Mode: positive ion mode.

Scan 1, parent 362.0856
strong (>30%): 136.0617 [C5H6N5+]
medium (5-30%): 84.0813 [C5H10N+] 97.0288 [C5H5O2+] 127.0389 [C6H7O3+] 328.1765 334.1433
weak (<5%): 69.0343 [C4H5O+] 70.0658 81.0342 99.0448 216.1134 286.1537 345.2011 362.0892 [C11H17N5O7P+ (precursor)]
Result: Likely formula C11H16N5O7P ([M+H]+, ion C11H17N5O7P+). tR 27 s.
Ranked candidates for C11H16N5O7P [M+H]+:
COP(=O)(O)OCC1OC(n2cnc3c(N)ncnc32)C(O)C1O (21%)
2'-O-methyladenosine 5'-monophosphate, COC1C(O)C(COP(=O)(O)O)OC1n1cnc2c(N)ncnc21 (4%)
something else (75%)

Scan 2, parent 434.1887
strong (>30%): 169.0971 [C8H13N2O2+] 434.1885 [C17H32N5O4S2+ (precursor)]
medium (5-30%): 70.0657 [C4H8N+] 72.0814 [C4H10N+] 112.0396 [C5H6NO2+] 127.0866 [C6H11N2O+] 201.0692 235.0570 240.1694 306.1297 323.1560 416.1794 [C17H30N5O3S2+ (loss of H2O)]
weak (<5%): 127.0392 [C6H7O3+] 257.1976 [C12H25N4O2+ (loss of C5H7NO2S2)]
Result: Likely formula C17H31N5O4S2 ([M+H]+, ion C17H32N5O4S2+). Class: Carboxylic acids and derivatives. tR 27 s.

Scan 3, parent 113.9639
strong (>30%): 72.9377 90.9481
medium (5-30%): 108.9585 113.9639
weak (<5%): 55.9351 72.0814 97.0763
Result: Probably not a sample metabolite as such: iron adduct ion, FeC2H4NO+. tR 29 s.

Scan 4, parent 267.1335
strong (>30%): 55.0550 [C4H7+] 101.0601 [C5H9O2+ (loss of C8H10N2O2)] 123.0918 [C7H11N2+ (loss of C6H8O4)] 136.0617 167.0814 [C8H11N2O2+ (loss of C5H8O2)] 208.0601 [C10H10NO4+ (loss of C3H9N)] 223.1438 [C12H19N2O2+ (loss of CO2)] 267.1334 [C13H19N2O4+ (precursor)]
medium (5-30%): 59.0498 [C3H7O+] 83.0497 [C5H7O+ (loss of C8H12N2O3)] 120.0442 [C7H6NO+ (loss of C6H13NO3)] 121.0760 [C7H9N2+ (loss of C6H10O4)] 150.0551 [C8H8NO2+ (loss of C5H11NO2)] 164.0704 [C9H10NO2+ (loss of C4H9NO2)]
Result: Ion formula probably C13H19N2O4+. A better scan would help confirm this. tR 29 s.

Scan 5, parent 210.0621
strong (>30%): 110.0603 182.0671 [C6H8N5O2+ (loss of CO)] 210.0615 [C7H8N5O3+ (precursor)]
medium (5-30%): 55.0555 83.0497 87.0445 [C4H7O2+ (loss of C3HN5O)] 101.0601 123.0917 154.0722 [C5H8N5O+ (loss of C2O2)] 165.0408 [C6H5N4O2+ (loss of CH3NO)] 183.0508 [C6H7N4O3+ (loss of HCN)]
weak (<5%): 126.0777 151.0862 183.0701
Result: Likely formula C7H7N5O3 ([M+H]+, ion C7H8N5O3+). tR 29 s.
Ranked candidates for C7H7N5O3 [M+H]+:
2-amino-8-methyl-3,5-dihydropteridine-4,6,7-trione, Cn1c(=O)c(=O)[nH]c2c(=O)[nH]c(N)nc21 (19%)
2-amino-3-methyl-5,8-dihydropteridine-4,6,7-trione, Cn1c(N)nc2[nH]c(=O)c(=O)[nH]c2c1=O (8%)
Taylorflavin A, Cn1nc2[nH]c(=O)n(C)c(=O)c2nc1=O (3%)
something else (70%)

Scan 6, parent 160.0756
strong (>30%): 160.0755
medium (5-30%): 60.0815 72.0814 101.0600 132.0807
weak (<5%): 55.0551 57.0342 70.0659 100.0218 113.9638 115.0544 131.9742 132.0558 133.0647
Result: Likely formula C10H9NO ([M+H]+, ion C10H10NO+). tR 29 s.

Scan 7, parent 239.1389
strong (>30%): 123.0918 [C7H11N2+ (loss of C5H8O3)] 179.1541 239.1378 [C12H19N2O3+ (precursor)]
medium (5-30%): 70.0660 [C4H8N+ (loss of C8H11NO3)] 84.0811 [C5H10N+ (loss of C7H9NO3)] 135.0918 [C8H11N2+ (loss of C4H8O3)] 136.0754 [C8H10NO+ (loss of C4H9NO2)] 180.1568 193.1328 [C11H17N2O+ (loss of CH2O2)] 195.1115 220.0966 221.1758 224.0895
weak (<5%): 194.0806 [C10H12NO3+ (loss of C2H7N)]
Result: Ion formula probably C12H19N2O3+. tR 29 s.

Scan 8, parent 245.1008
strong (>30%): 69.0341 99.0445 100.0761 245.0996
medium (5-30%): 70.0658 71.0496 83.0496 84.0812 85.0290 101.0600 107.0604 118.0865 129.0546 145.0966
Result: Small ions: 129.0546 C6H9O3+, 107.0604 C6H7N2+, 101.0600 C5H9O2+, 100.0761 C5H10NO+, 99.0445 C5H7O2+, 85.0290 C4H5O2+, 84.0812 C5H10N+, 83.0496 C5H7O+, 71.0496 C4H7O+. tR 30 s.

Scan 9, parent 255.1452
strong (>30%): 69.0342 [C4H5O+ (loss of C7H14N4O2)] 70.0658 [C4H8N+ (loss of C7H11N3O3)] 81.0341 [C5H5O+ (loss of C6H14N4O2)] 83.0497 [C5H7O+ (loss of C6H12N4O2)] 111.0444 [C6H7O2+ (loss of C5H12N4O)] 123.0917 [C7H11N2+ (loss of C4H8N2O3)] 140.0818 [C6H10N3O+ (loss of C5H9NO2)] 195.1133 [C10H15N2O2+ (loss of CH4N2O)] 196.0956 [C8H12N4O2+•] 209.1281
medium (5-30%): 60.0563 101.0600 [C5H9O2+ (loss of C6H10N4O)] 129.0544 [C6H9O3+ (loss of C5H10N4)] 150.0914 [C9H12NO+ (loss of C2H7N3O2)]
Result: Ion formula probably C11H19N4O3+. tR 31 s.

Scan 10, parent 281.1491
strong (>30%): 101.0601 [C5H9O2+ (loss of C9H12N2O2)] 181.0966 [C9H13N2O2+ (loss of C5H8O2)] 281.1492 [C14H21N2O4+ (precursor)]
medium (5-30%): 55.0550 [C4H7+] 56.0502 [C3H6N+] 83.0497 [C5H7O+ (loss of C9H14N2O3)] 84.0449 [C4H6NO+ (loss of C10H15NO3)] 84.0812 [C5H10N+ (loss of C9H11NO4)] 99.0443 [C5H7O2+ (loss of C9H14N2O2)] 106.0492 [C3H8NO3+ (loss of C11H13NO)] 135.0914 [C8H11N2+ (loss of C6H10O4)] 163.0865 [C9H11N2O+ (loss of C5H10O3)] 163.1228 [C10H15N2+ (loss of C4H6O4)]
weak (<5%): 152.0540
Result: The ion is C14H21N2O4+. Class: Carboxylic acids and derivatives. A better scan would help confirm this. tR 31 s.
Ranked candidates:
C[N+](C)(C)CC(=O)NC(Cc1ccc(O)cc1)C(=O)O as [M]+ (30%)
Val-Tyr, CC(C)C(N)C(=O)NC(Cc1ccc(O)cc1)C(=O)O as [M+H]+ (8%)
something else (62%)

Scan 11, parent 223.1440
strong (>30%): 55.0550 [C4H7+ (loss of C8H12N2O2)] 101.0600 [C5H9O2+ (loss of C7H10N2)] 123.0918 [C7H11N2+ (loss of C5H8O2)] 223.1438 [C12H19N2O2+ (precursor)]
medium (5-30%): 59.0499 [C3H7O+ (loss of C9H12N2O)] 83.0497 [C5H7O+ (loss of C7H12N2O)]
weak (<5%): 124.0952 165.1021
Result: Ion formula probably C12H19N2O2+. tR 31 s.

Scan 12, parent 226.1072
strong (>30%): 126.0550 [C6H8NO2+ (loss of C5H8O2)] 226.1069 [C11H16NO4+ (precursor)]
medium (5-30%): 55.0550 [C4H7+ (loss of C7H9NO4)] 83.0495 [C5H7O+ (loss of C6H9NO3)] 101.0600 [C5H9O2+ (loss of C6H7NO2)] 116.0705 [C5H10NO2+ (loss of C6H6O2)] 181.1331
weak (<5%): 56.0503 [C3H6N+ (loss of C8H10O4)] 70.0657 [C4H8N+ (loss of C7H8O4)] 84.0813 [C5H10N+ (loss of C6H6O4)] 108.0445 [C6H6NO+ (loss of C5H10O3)] 123.0919 124.0948 180.1010
Result: Likely formula C11H15NO4 ([M+H]+, ion C11H16NO4+). tR 32 s.
Ranked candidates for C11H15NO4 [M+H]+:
5-(3-hydroxy-2-methyl-4-oxo-1-pyridinyl)pentanoic acid, Cc1c(O)c(=O)ccn1CCCCC(=O)O (9%)
Cc1cc(O)cc(=O)n1CCCCC(=O)O (in silico) (5%)
something else (86%)

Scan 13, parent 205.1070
strong (>30%): 56.9655 71.0499 [C4H7O+ (loss of C5H10O4)] 99.0444 [C5H7O2+ (loss of C4H10O3)] 143.0700 [C7H11O3+ (loss of C2H6O2)]
medium (5-30%): 70.0658 84.0450 89.0602 [C4H9O2+ (loss of C5H8O3)] 126.0549 130.1231 134.0713 138.0546 158.1540 187.0748 198.0083
Result: [M+H]+ of C9H16O5; best candidate, uncertain: 2-(2-hydroxyethoxy)ethyl 4-oxopentanoate, CC(=O)CCC(=O)OCCOCCO. tR 33 s.
Ranked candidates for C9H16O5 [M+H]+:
2-(2-hydroxyethoxy)ethyl 4-oxopentanoate, CC(=O)CCC(=O)OCCOCCO (62%)
something else (38%)

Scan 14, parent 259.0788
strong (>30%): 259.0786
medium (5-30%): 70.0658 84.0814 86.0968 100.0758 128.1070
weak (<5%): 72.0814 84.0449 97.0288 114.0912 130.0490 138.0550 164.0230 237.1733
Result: Small ions: 138.0550 C7H8NO2+, 100.0758 C5H10NO+, 97.0288 C5H5O2+, 84.0814 C5H10N+, 84.0449 C4H6NO+. Commonly read as 84.0814 (lysine or pipecolate immonium), 84.0449 (glutamate or glutamine fragment), though other structures fit. tR 33 s.

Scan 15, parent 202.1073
strong (>30%): 116.0344 [C4H6NO3+ (loss of C5H10O)] 142.0862 [C7H12NO2+ (loss of C2H4O2)] 156.1382 184.0967 [C9H14NO3+ (loss of H2O)] 202.1074 [C9H16NO4+ (precursor)]
medium (5-30%): 72.0450 [C3H6NO+ (loss of C6H10O3)] 73.0291 [C3H5O2+ (loss of C6H11NO2)] 86.0968 [C5H12N+ (loss of C4H4O4)] 95.0494 [C6H7O+ (loss of C3H9NO3)] 98.0241 [C4H4NO2+ (loss of C5H12O2)] 124.0760 [C7H10NO+ (loss of C2H6O3)] 141.0543 [C7H9O3+ (loss of C2H7NO)] 157.0757 160.0964 [C7H14NO3+ (loss of C2H2O)]
Result: Likely pantothenic acid, CC(C)(CO)C(O)C(=O)NCCC(=O)O (C9H17NO5, [M+H-H2O]+). Class: Organooxygen compounds. tR 33 s.
Ranked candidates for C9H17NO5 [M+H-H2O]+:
pantothenic acid, CC(C)(CO)C(O)C(=O)NCCC(=O)O (82%)
something else (18%)

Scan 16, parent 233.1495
strong (>30%): 74.0606 [C3H8NO+ (loss of C7H13NO3)]
medium (5-30%): 56.0502 [C3H6N+ (loss of C7H15NO4)] 86.0970 [C5H12N+ (loss of C5H9NO4)] 132.1020 [C6H14NO2+ (loss of C4H7NO2)] 187.1447 [C9H19N2O2+ (loss of CH2O2)] 233.1494 [C10H21N2O4+ (precursor)]
weak (<5%): 58.0657 [C3H8N+ (loss of C7H13NO4)] 75.0641 84.0449 [C4H6NO+ (loss of C6H15NO3)] 84.0810 101.0716 183.2149 215.1381
Result: Likely formula C10H20N2O4 ([M+H]+, ion C10H21N2O4+). Class: Carboxylic acids and derivatives. tR 36 s.
Ranked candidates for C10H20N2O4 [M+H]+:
Threonylleucine, CC(C)CC(NC(=O)C(N)C(C)O)C(=O)O (30%)
Thr-Ile, CCC(C)C(NC(=O)C(N)C(C)O)C(=O)O (10%)
something else (60%)

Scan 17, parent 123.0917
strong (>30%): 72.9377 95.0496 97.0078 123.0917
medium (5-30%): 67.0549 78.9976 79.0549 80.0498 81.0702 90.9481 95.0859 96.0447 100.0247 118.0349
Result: Ion formula probably C7H11N2+. Possibly formed in the source. tR 36 s.

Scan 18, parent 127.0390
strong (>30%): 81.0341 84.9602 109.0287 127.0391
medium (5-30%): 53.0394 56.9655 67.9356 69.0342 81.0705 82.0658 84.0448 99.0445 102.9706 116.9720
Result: The ion is C6H7O3+. tR 38 s.

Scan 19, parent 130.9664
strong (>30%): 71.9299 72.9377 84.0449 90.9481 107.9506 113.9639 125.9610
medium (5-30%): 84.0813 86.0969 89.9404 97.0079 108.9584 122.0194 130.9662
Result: Reads as inorganic or metal-containing ion. tR 38 s.

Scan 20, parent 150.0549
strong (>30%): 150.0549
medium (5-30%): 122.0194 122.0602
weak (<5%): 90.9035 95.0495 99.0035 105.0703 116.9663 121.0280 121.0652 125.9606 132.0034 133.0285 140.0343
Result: The ion is C8H8NO2+. A better scan would help confirm this. tR 39 s.

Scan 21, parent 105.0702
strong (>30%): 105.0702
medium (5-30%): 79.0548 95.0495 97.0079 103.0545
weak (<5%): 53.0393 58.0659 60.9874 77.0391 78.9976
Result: The ion is C8H9+. tR 39 s.

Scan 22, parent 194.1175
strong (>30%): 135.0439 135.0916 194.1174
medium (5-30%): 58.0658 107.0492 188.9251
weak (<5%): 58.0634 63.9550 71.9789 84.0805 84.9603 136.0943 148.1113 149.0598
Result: Ion formula probably C11H16NO2+. tR 39 s.

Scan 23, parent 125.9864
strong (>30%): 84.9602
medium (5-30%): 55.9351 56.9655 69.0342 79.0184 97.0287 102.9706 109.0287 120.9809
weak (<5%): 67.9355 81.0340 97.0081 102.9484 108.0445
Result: Probably not a sample metabolite as such: calcium adduct ion, CaC3H4NO2+. tR 40 s.

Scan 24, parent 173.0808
strong (>30%): 99.0444 [C5H7O2+ (loss of C3H6O2)]
medium (5-30%): 57.0344 [C3H5O+ (loss of C5H8O3)] 70.0657 71.0498 [C4H7O+ (loss of C4H6O3)] 86.0968 98.0967 122.0195 144.0807 149.9406 150.0141 156.1383 173.0801 [C8H13O4+ (precursor)]
weak (<5%): 56.9655 131.9742
Result: Ion formula probably C8H13O4+. This ion alone may not settle the call. tR 40 s.

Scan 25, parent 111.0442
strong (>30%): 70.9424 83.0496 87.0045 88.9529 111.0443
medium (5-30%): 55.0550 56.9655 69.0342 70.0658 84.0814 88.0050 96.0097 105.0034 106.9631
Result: The ion is C6H7O2+. Some main peaks are unassigned, so the spectrum may be mixed. tR 41 s.

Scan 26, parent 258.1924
strong (>30%): 128.0819 [C5H10N3O+ (loss of C6H14N2O)] 140.0682 154.1226 [C9H16NO+ (loss of C2H8N4O)] 258.1921 [C11H24N5O2+ (precursor)]
medium (5-30%): 70.0652 [C4H8N+ (loss of C7H16N4O2)] 84.0813 [C5H10N+ (loss of C6H14N4O2)] 86.0605 [C4H8NO+ (loss of C7H16N4O)] 86.0970 [C5H12N+ (loss of C6H12N4O2)] 140.1068 [C8H14NO+ (loss of C3H10N4O)] 141.0716 149.0971 196.1443 [C10H18N3O+ (loss of CH6N2O)] 199.1441 [C10H19N2O2+ (loss of CH5N3)] 224.1389
Result: Likely formula C11H23N5O2 ([M+H]+, ion C11H24N5O2+). Class: Carboxylic acids and derivatives. tR 42 s.
Ranked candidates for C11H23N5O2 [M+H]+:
CC(C)CC(NC(=O)CCCN=C(N)N)C(N)=O (in silico) (12%)
CCC(C)C(NC(=O)CCCN=C(N)N)C(N)=O (in silico) (5%)
something else (83%)

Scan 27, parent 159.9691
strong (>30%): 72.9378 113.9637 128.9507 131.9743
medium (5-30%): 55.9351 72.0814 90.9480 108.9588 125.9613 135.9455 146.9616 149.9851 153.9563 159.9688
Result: Reads as inorganic or metal-containing ion. tR 45 s.

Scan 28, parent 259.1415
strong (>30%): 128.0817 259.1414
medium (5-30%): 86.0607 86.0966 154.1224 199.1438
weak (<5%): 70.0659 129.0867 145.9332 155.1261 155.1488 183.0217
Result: The ion is C13H20N2NaO2+. This ion alone may not settle the call. tR 45 s.

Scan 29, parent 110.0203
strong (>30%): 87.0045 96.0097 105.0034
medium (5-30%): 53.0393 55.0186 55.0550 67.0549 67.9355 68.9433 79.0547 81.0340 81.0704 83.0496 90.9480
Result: Probably not a sample metabolite as such: magnesium adduct ion, MgC2H4N3O+. A better scan would help confirm this. tR 46 s.

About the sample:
Species: Rattus norvegicus
Acquired on: Q Exactive
Preparation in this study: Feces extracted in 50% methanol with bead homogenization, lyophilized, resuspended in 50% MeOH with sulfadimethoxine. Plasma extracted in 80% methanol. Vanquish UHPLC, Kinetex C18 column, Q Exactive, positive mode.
Treatment: prebiotic diet (GOS and polydextrose)
Latitude and longitude as deposited: 42.06 N, 87.67 W
Method: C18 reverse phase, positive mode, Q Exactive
Sleep: ad libitum
Time: time point 3
Strain: Sprague Dawley
Extract: methanol-water methanol-water (1:1)
Material: feces
Project: ONR Primary - Stool and Plasma
Accession: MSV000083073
